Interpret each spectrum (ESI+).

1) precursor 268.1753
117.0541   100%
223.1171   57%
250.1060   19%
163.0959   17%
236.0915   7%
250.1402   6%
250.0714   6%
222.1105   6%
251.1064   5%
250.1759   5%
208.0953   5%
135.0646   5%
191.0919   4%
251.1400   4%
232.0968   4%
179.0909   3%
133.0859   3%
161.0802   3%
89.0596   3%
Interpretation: C11H26NO6+; most likely C11H22O6 as [M+NH4]+. No structure assigned. This scan alone may not settle the call. (p = 0.90). RT = 2.5 min.
Peaks:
m/z 223.1171 C9H19O6+ (loss of C2H7N)
m/z 163.0959 C7H15O4+ (loss of C4H11NO2)
m/z 135.0646 C5H11O4+ (loss of C6H15NO2)
m/z 117.0541 C5H9O3+ (loss of C6H17NO3)

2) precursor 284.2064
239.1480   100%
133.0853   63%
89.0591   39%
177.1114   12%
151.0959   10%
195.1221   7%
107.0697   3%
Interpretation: Tentatively 3,6,9,12,15-Pentaoxaheptadecan-1-ol, CCOCCOCCOCCOCCOCCO (C12H26O6, [M+NH4]+). (p = 0.54). RT = 2.1 min.
Structure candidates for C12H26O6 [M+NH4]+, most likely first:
3,6,9,12,15-Pentaoxaheptadecan-1-ol, CCOCCOCCOCCOCCOCCO 0.54
something else 0.46
Peaks:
m/z 239.1480 C10H23O6+ (loss of C2H7N)
m/z 195.1221 C8H19O5+ (loss of C4H11NO)
m/z 151.0959 C6H15O4+ (loss of C6H15NO2)
m/z 133.0853 C6H13O3+ (loss of C6H17NO3)
m/z 89.0591 C4H9O2+ (loss of C8H21NO4)

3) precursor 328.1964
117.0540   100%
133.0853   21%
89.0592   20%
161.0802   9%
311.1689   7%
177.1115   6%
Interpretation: [M+NH4]+ of C13H26O8, probably COC(=O)COCCOCCOCCOCCOCCO. Likely class: Carboxylic acids and derivatives. (p = 0.73). RT = 3.4 min.
Structure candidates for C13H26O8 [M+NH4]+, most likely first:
COC(=O)COCCOCCOCCOCCOCCO 0.73
something else 0.27
Peaks:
m/z 311.1689 C13H27O8+ (loss of NH3)
m/z 177.1115 C8H17O4+ (piece *CCOCCOCCOCCO)
m/z 161.0802 C7H13O4+ (loss of C6H17NO4)
m/z 133.0853 C6H13O3+ (piece *CCOCCOCCO)
m/z 117.0540 C5H9O3+
m/z 89.0592 C4H9O2+ (piece *CCOCCO)

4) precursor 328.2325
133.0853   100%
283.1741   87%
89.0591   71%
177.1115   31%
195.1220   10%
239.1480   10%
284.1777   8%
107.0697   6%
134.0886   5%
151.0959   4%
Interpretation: C14H34NO7+; most likely C14H30O7 as [M+NH4]+. No structure assigned. (p = 0.90). RT = 2.6 min.
Structure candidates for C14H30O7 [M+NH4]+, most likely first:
CCOCCOCCOCCOCCOCCOCCO 0.61
something else 0.39
Peaks:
m/z 283.1741 C12H27O7+ (loss of C2H7N)
m/z 239.1480 C10H23O6+ (loss of C4H11NO)
m/z 195.1220 C8H19O5+ (loss of C6H15NO2)
m/z 177.1115 C8H17O4+ (loss of C6H17NO3)
m/z 151.0959 C6H15O4+ (loss of C8H19NO3)
m/z 133.0853 C6H13O3+ (loss of C8H21NO4)
m/z 107.0697 C4H11O3+
m/z 89.0591 C4H9O2+

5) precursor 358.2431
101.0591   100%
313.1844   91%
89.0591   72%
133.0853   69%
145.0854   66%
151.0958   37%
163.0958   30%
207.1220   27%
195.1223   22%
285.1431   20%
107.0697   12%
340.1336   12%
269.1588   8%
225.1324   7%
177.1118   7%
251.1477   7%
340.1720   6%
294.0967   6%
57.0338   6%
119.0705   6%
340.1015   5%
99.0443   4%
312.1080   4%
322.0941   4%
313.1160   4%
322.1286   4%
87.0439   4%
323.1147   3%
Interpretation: C15H36NO8+; most likely C15H32O8 as [M+NH4]+. No structure assigned. (p = 0.85). RT = 2.3 min.
Peaks:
m/z 313.1844 C13H29O8+ (loss of C2H7N)
m/z 269.1588 C11H25O7+ (loss of C4H11NO)
m/z 225.1324 C9H21O6+ (loss of C6H15NO2)
m/z 195.1223 C8H19O5+ (loss of C7H17NO3)
m/z 177.1118 C8H17O4+ (loss of C7H19NO4)
m/z 163.0958 C7H15O4+ (loss of C8H21NO4)
m/z 151.0958 C6H15O4+
m/z 145.0854 C7H13O3+
m/z 133.0853 C6H13O3+
m/z 119.0705 C5H11O3+
m/z 107.0697 C4H11O3+
m/z 101.0591 C5H9O2+
m/z 99.0443 C5H7O2+
m/z 89.0591 C4H9O2+
m/z 57.0338 C3H5O+

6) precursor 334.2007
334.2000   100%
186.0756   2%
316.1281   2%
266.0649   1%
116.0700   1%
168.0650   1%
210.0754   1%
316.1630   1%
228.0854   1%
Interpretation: C19H28NO4+; most likely C19H27NO4 as [M+H]+. No structure assigned. This scan alone may not settle the call. (p = 0.73). RT = 3.1 min.
Structure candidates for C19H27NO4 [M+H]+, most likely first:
Drotebanol, COc1ccc2c(c1OC)C13CCN(C)C(C2)C1(O)CCC(O)C3 0.24
something else 0.76
Peaks:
m/z 334.2000 precursor
m/z 210.0754 C10H12NO4+ (loss of C9H16)
m/z 186.0756 C8H12NO4+ (loss of C11H16)
m/z 168.0650 C8H10NO3+ (loss of C11H18O)
m/z 116.0700 C5H10NO2+

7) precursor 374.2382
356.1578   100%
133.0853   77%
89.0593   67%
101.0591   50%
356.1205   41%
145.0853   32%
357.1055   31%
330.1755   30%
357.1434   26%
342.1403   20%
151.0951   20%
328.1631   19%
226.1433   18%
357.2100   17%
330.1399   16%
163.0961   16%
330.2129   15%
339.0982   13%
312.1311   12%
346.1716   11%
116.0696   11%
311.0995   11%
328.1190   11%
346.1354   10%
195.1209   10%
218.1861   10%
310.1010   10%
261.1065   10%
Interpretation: Composition C15H36NO9+; not identified further. This scan alone may not settle the call. RT = 2.7 min

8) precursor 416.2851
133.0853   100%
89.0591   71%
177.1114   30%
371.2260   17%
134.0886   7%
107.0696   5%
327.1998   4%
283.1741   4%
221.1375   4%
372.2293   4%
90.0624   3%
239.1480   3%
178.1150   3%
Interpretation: C18H42NO9+; most likely C18H38O9 as [M+NH4]+. No structure assigned. Likely class: Organooxygen compounds. (p = 0.84). RT = 3.2 min.
Structure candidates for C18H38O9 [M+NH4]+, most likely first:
3,6,9,12,15,18,21,24-octaoxahexacosan-1-ol, CCOCCOCCOCCOCCOCCOCCOCCOCCO 0.41
something else 0.59
Peaks:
m/z 371.2260 C16H35O9+ (loss of C2H7N)
m/z 327.1998 C14H31O8+ (loss of C4H11NO)
m/z 283.1741 C12H27O7+ (loss of C6H15NO2)
m/z 177.1114 C8H17O4+
m/z 133.0853 C6H13O3+
m/z 107.0696 C4H11O3+
m/z 89.0591 C4H9O2+

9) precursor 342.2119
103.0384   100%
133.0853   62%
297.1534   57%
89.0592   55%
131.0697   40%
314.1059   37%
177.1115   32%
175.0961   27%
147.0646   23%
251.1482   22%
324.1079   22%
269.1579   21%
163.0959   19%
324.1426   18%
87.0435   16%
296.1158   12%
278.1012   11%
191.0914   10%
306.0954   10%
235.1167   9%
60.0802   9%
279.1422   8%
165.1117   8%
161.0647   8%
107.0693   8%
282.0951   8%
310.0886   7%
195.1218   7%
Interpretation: [M+NH4]+ of C14H28O8; a weak lead is CCOC(=O)COCCOCCOCCOCCOCCO or something close to it. (p = 0.51). RT = 2.6 min.
Structure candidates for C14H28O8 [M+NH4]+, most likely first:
CCOC(=O)COCCOCCOCCOCCOCCO 0.42
something else 0.58
Peaks:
m/z 297.1534 C12H25O8+ (loss of C2H7N)
m/z 279.1422 C12H23O7+ (loss of C2H9NO)
m/z 269.1579 C11H25O7+ (loss of C3H7NO)
m/z 251.1482 C11H23O6+ (loss of C3H9NO2)
m/z 195.1218 C8H19O5+ (loss of C6H13NO3)
m/z 177.1115 C8H17O4+ (loss of C6H15NO4)
m/z 175.0961 C8H15O4+ (loss of C6H17NO4)
m/z 165.1117 C7H17O4+ (loss of C7H15NO4)
m/z 163.0959 C7H15O4+ (loss of C7H17NO4)
m/z 147.0646 C6H11O4+ (loss of C8H21NO4)
m/z 133.0853 C6H13O3+
m/z 131.0697 C6H11O3+
m/z 107.0693 C4H11O3+
m/z 103.0384 C4H7O3+
m/z 89.0592 C4H9O2+
m/z 87.0435 C4H7O2+

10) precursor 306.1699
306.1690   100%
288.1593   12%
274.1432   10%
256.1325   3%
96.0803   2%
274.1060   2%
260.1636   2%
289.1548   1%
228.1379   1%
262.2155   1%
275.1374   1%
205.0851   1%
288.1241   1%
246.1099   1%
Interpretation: C17H24NO4+; most likely C17H23NO4 as [M+H]+. No structure assigned. (p = 0.92). RT = 3.2 min.
Structure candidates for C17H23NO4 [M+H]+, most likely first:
COC1CC=C2CCN3CCCC4(O)COC(=O)C=C4C23C1 0.21
COC1CC=C2CCN3CCCC4(CO)OC(=O)C=C4C23C1 0.06
CCC1=CC2CC3(OC(=O)C=C13)C1CCC(C(OC)OC)N21 0.04
COC(=O)CCC1CC2=CC(=O)OC23CC1N1CCCCC13 (in silico) 0.03
something else 0.66
Peaks:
m/z 306.1690 precursor
m/z 274.1432 C16H20NO3+ (loss of CH4O)
m/z 260.1636 C16H22NO2+ (loss of CH2O2)
m/z 256.1325 C16H18NO2+ (loss of CH6O2)
m/z 228.1379 C15H18NO+ (loss of C2H6O3)
m/z 205.0851 C12H13O3+ (loss of C5H11NO)
m/z 96.0803 C6H10N+

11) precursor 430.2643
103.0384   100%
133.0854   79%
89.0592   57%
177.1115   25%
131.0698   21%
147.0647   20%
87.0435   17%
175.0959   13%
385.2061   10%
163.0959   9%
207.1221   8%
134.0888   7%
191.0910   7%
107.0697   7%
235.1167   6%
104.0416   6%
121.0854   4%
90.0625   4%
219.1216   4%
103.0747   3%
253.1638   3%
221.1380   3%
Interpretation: Tentatively CCOC(=O)COCCOCCOCCOCCOCCOCCOCCO (C18H36O10, [M+NH4]+). (p = 0.68). RT = 3.3 min.
Structure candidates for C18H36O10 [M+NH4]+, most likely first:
CCOC(=O)COCCOCCOCCOCCOCCOCCOCCO 0.68
COC(=O)CCOCCOCCOCCOCCOCCOCCOCCO 0.05
something else 0.27
Peaks:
m/z 385.2061 C16H33O10+ (loss of C2H7N)
m/z 235.1167 C10H19O6+ (loss of C8H21NO4)
m/z 207.1221 C9H19O5+
m/z 191.0910 C8H15O5+
m/z 177.1115 C8H17O4+
m/z 175.0959 C8H15O4+
m/z 163.0959 C7H15O4+
m/z 147.0647 C6H11O4+
m/z 133.0854 C6H13O3+
m/z 131.0698 C6H11O3+
m/z 121.0854 C5H13O3+
m/z 107.0697 C4H11O3+
m/z 103.0384 C4H7O3+
m/z 89.0592 C4H9O2+
m/z 87.0435 C4H7O2+

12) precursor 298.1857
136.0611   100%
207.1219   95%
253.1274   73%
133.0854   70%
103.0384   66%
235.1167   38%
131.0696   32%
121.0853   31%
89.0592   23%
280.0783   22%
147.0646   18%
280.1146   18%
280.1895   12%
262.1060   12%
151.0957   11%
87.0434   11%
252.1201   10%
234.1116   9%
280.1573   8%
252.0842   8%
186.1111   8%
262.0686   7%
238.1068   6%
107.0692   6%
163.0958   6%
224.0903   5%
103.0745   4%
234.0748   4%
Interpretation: C12H28NO7+; most likely C12H24O7 as [M+NH4]+. No structure assigned. (p = 0.79). RT = 2.2 min.
Structure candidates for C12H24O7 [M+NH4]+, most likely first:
CCOC(=O)COCCOCCOCCOCCO 0.26
something else 0.74
Peaks:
m/z 253.1274 C10H21O7+ (loss of C2H7N)
m/z 235.1167 C10H19O6+ (loss of C2H9NO)
m/z 207.1219 C9H19O5+ (loss of C3H9NO2)
m/z 186.1111 C9H16NO3+ (loss of C3H12O4)
m/z 163.0958 C7H15O4+ (loss of C5H13NO3)
m/z 151.0957 C6H15O4+ (loss of C6H13NO3)
m/z 147.0646 C6H11O4+ (loss of C6H17NO3)
m/z 133.0854 C6H13O3+ (loss of C6H15NO4)
m/z 131.0696 C6H11O3+ (loss of C6H17NO4)
m/z 121.0853 C5H13O3+ (loss of C7H15NO4)
m/z 107.0692 C4H11O3+ (loss of C8H17NO4)
m/z 103.0745 C5H11O2+ (loss of C7H17NO5)
m/z 103.0384 C4H7O3+ (loss of C8H21NO4)
m/z 89.0592 C4H9O2+
m/z 87.0434 C4H7O2+

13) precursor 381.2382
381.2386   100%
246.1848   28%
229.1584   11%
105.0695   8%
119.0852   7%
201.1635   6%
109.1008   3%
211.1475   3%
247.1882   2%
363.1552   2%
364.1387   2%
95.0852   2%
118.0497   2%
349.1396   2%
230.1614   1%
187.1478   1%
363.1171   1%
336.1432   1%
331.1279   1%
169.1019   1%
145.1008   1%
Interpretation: Small ions: 119.0852 C9H11+, 118.0497 C4H8NO3+, 109.1008 C8H13+, 105.0695 C8H9+, 95.0852 C7H11+. RT = 3.1 min

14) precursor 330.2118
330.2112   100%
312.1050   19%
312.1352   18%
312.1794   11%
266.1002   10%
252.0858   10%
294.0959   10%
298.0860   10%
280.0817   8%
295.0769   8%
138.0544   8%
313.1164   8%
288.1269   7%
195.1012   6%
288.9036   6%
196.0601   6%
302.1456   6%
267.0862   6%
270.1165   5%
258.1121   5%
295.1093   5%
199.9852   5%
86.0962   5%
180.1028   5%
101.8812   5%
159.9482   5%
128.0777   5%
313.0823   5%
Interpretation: Ion formula probably C13H32NO8+. Another ion of the same compound would help confirm this. RT = 2.4 min

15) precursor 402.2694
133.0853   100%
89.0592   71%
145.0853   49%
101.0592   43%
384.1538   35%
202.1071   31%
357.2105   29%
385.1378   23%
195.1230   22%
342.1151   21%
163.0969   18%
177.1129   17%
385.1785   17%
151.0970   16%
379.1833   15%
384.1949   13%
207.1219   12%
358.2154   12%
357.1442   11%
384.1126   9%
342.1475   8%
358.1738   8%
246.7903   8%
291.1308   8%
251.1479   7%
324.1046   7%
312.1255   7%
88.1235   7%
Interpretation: Ion formula probably C17H40NO9+. This scan alone may not settle the call. (p = 0.72). RT = 2.7 min.
Peaks:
m/z 357.2105 C15H33O9+ (loss of C2H7N)
m/z 207.1219 C9H19O5+ (loss of C8H21NO4)
m/z 202.1071 C9H16NO4+
m/z 145.0853 C7H13O3+
m/z 133.0853 C6H13O3+
m/z 101.0592 C5H9O2+
m/z 89.0592 C4H9O2+

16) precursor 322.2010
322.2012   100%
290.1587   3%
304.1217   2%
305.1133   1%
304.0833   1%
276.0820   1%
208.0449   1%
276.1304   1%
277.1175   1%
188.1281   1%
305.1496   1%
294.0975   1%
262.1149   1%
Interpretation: Ion formula probably C18H28NO4+. This spectrum alone may not be enough to confirm it. RT = 2.0 min

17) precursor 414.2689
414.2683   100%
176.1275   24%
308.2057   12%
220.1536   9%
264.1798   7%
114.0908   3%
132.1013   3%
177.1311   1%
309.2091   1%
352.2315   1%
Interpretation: C18H40NO9+; most likely C18H39NO9 as [M+H]+. No structure assigned. (p = 0.82). RT = 2.4 min.
Structure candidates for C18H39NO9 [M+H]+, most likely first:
OCCOCCOCCNCCOCCOCCOCCOCCOCCO 0.19
OCCOCCOCCN(CCOCCOCCO)CCOCCOCCO 0.11
OCCOCCOCCOCCOCCN(CCOCCO)CCOCCO (in silico) 0.03
something else 0.67
Peaks:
m/z 414.2683 precursor
m/z 308.2057 C14H30NO6+ (loss of C4H10O3)
m/z 264.1798 C12H26NO5+ (loss of C6H14O4)
m/z 220.1536 C10H22NO4+ (loss of C8H18O5)
m/z 176.1275 C8H18NO3+
m/z 132.1013 C6H14NO2+
m/z 114.0908 C6H12NO+

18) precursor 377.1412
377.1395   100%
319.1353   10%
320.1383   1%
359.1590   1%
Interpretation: Ion formula probably C14H26NaO10+. (p = 0.89). RT = 3.1 min.
Peaks:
m/z 377.1395 precursor
m/z 319.1353 C12H24NaO8+ (loss of C2H2O2)

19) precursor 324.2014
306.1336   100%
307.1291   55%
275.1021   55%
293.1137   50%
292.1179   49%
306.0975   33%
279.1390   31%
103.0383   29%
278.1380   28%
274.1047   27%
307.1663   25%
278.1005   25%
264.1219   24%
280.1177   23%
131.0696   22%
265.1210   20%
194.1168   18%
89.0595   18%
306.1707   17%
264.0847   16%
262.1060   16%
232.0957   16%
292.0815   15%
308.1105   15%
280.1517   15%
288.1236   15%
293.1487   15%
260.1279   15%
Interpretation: Ion formula probably C14H30NO7+. Another ion of the same compound would help confirm this. RT = 3.3 min

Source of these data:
Source given for the study: environmental samples
Instrument: LTQ Orbitrap Elite
Preparation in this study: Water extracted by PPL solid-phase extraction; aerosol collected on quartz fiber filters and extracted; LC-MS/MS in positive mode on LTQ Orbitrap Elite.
Material: seawater or river water
Latitude and longitude as deposited: 32.58 N, 117.13 W
Method: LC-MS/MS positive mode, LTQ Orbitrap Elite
Setting: surf zone
Site: Imperial Beach
Extract: PPL solid-phase extraction
Dataset: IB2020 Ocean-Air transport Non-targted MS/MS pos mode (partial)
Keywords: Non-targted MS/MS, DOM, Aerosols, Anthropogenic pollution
